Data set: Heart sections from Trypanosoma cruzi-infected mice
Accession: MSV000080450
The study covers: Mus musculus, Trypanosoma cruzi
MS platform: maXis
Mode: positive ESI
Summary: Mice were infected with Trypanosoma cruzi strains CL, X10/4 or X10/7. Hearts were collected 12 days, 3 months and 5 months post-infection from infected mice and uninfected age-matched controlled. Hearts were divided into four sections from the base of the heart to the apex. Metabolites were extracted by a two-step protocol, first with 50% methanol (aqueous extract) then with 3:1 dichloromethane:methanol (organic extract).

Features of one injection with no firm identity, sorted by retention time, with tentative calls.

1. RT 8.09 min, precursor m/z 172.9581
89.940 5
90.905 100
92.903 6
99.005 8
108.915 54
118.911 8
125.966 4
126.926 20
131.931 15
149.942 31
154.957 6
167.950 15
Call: Likely inorganic or metal-containing ion. (p = 0.80)

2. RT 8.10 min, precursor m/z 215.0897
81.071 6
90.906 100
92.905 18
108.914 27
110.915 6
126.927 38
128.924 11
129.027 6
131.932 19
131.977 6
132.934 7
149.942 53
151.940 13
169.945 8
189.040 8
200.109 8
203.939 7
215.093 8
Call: Likely inorganic or metal-containing ion. (p = 0.80)

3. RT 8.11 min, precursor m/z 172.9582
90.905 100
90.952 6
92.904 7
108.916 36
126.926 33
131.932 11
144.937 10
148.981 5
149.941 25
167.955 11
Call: Likely inorganic or metal-containing ion. (p = 0.80)

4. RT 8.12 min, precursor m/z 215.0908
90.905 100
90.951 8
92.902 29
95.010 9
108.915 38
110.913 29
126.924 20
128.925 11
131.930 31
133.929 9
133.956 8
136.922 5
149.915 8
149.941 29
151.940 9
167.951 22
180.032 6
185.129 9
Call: Likely inorganic or metal-containing ion. (p = 0.80)

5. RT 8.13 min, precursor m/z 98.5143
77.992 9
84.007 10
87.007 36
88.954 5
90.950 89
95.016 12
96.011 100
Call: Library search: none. No formula scored well.

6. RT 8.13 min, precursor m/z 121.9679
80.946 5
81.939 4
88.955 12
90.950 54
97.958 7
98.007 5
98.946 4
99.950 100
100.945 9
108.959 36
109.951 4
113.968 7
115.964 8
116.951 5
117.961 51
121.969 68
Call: Likely inorganic or metal-containing ion. (p = 0.80)

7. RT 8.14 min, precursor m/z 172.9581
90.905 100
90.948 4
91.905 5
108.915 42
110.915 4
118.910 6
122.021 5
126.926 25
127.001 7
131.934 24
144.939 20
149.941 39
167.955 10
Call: Likely inorganic or metal-containing ion. (p = 0.80)

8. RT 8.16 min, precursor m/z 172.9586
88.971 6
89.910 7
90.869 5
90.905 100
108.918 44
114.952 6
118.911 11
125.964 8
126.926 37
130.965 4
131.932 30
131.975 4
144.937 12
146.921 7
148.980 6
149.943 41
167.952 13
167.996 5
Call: Likely inorganic or metal-containing ion. (p = 0.80)

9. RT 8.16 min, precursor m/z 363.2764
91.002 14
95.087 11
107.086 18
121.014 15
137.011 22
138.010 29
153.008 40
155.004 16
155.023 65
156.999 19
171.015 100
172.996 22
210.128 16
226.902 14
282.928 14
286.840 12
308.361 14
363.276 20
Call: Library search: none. No formula scored well.

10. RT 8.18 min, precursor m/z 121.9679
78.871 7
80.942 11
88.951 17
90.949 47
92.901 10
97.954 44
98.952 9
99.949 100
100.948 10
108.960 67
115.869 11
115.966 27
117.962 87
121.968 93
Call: Likely inorganic or metal-containing ion. (p = 0.80)

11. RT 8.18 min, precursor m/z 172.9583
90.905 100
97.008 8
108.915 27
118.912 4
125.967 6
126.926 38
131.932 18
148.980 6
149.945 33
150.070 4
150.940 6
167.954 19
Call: Likely inorganic or metal-containing ion. (p = 0.80)

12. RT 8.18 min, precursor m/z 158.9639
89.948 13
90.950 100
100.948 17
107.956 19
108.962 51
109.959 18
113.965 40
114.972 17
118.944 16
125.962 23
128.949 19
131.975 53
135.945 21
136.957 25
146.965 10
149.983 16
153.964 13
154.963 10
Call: Likely inorganic or metal-containing ion. (p = 0.80)

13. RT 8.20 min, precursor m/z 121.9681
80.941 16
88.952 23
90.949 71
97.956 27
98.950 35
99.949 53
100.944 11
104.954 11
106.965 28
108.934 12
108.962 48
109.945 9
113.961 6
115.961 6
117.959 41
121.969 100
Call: Likely inorganic or metal-containing ion. (p = 0.80)

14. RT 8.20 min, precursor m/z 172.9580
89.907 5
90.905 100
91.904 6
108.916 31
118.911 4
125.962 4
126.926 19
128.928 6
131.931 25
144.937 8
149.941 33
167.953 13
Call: Likely inorganic or metal-containing ion. (p = 0.80)

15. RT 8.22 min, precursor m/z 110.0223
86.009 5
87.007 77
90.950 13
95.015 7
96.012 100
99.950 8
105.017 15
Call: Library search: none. No formula scored well.
